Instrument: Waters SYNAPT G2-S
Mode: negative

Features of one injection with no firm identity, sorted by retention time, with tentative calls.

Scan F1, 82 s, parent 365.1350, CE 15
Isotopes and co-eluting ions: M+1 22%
Dominant (60-100%): 108.0218,160.0406 [C9H6NO2-],174.9561,245.0945 [C13H13N2O3-],317.9741
Major (25-60%): 102.0226,130.0659 [C9H8N-],142.0670 [C10H8N-],142.9640,168.0695,180.0532,183.0939 [C12H11N2-],189.0130,199.0847,203.1022 [C8H15N2O4-],260.8701,306.0368,323.0169
Annotation: Ion formula probably C17H21N2O7-. This spectrum alone may not be enough to confirm it. Confidence 0.65.
Structure candidates for C17H22N2O7 [M-H]-, most likely first: Tryptophan 2-C-mannoside, NC(Cc1c(C2OC(CO)C(O)C(O)C2O)[nH]c2ccccc12)C(=O)O: 0.41 | O=C(O)C1Cc2c([nH]c3ccccc23)C(C(O)C(O)C(O)C(O)CO)N1: 0.03 | not listed: 0.56

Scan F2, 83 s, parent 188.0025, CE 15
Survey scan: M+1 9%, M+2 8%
Dominant (60-100%): 108.0457 [C6H6NO-]
Minor (5-25%): 79.9566,83.8867,92.9048,107.0379,107.9490,108.0239,111.0103,111.0450,146.0784,169.9953,188.0032 [precursor]
Trace (0-5%): 82.9739,85.0291 [C4H5O2-],95.9495,107.0515,143.8954,170.9755
Annotation: Likely formula C6H7NO4S ([M-H]-, ion C6H6NO4S-). A better scan would help confirm this. Confidence 0.92.

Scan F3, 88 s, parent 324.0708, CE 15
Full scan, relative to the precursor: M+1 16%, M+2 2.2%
Dominant (60-100%): 148.0398 [C8H6NO2-]
Major (25-60%): 134.0481
Minor (5-25%): 68.9422,95.0118,107.0376,108.0215,125.0250 [C6H5O3-],147.0337,162.0550 [C9H8NO2-],173.0782,178.0497 [C9H8NO3-],187.8907,199.8407,254.9262,267.0969,272.2235,284.0096,305.2444
Annotation: Ion formula probably C14H14NO8-. A better scan would help confirm this. Confidence 0.78.

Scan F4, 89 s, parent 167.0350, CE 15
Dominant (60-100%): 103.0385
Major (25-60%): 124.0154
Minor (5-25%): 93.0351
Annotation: Likely formula C8H8O4 ([M-H]-, ion C8H7O4-). The spectrum may be mixed.

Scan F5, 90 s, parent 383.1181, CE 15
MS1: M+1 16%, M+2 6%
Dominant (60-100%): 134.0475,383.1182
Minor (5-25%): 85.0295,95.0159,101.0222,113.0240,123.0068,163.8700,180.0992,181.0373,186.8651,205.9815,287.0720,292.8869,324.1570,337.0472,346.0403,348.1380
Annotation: Ion formula probably C14H23O12-. A better scan would help confirm this. Some main peaks are unassigned, so the spectrum may be mixed.

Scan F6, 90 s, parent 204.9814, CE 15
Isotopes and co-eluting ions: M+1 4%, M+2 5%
Dominant (60-100%): 125.0246 [C6H5O3-]
Minor (5-25%): 69.0348 [C4H5O-],135.9992
Trace (0-5%): 100.0776
Annotation: [M-H]- of C6H6O6S; probably 3-Hydroxy-2-methyl-4-pyrone sulfate, Cc1occc(=O)c1OS(=O)(=O)O or a near isomer. Confidence 0.72.
Structure candidates for C6H6O6S [M-H]-, most likely first: 3-Hydroxy-2-methyl-4-pyrone sulfate, Cc1occc(=O)c1OS(=O)(=O)O: 0.28 | O=S(=O)(O)Oc1cc(O)cc(O)c1: 0.04 | Pyrogallol-2-O-sulfate, O=S(=O)(O)Oc1c(O)cccc1O: 0.03 | not listed: 0.65

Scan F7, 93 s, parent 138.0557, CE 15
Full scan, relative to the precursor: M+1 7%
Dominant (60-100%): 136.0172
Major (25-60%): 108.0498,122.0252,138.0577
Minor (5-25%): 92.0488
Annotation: Ion formula probably C7H8NO2-.

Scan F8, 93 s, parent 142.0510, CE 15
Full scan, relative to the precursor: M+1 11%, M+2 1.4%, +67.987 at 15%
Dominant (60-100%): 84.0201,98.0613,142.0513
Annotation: Composition C6H8NO3-; not identified further. A better scan would help confirm this.
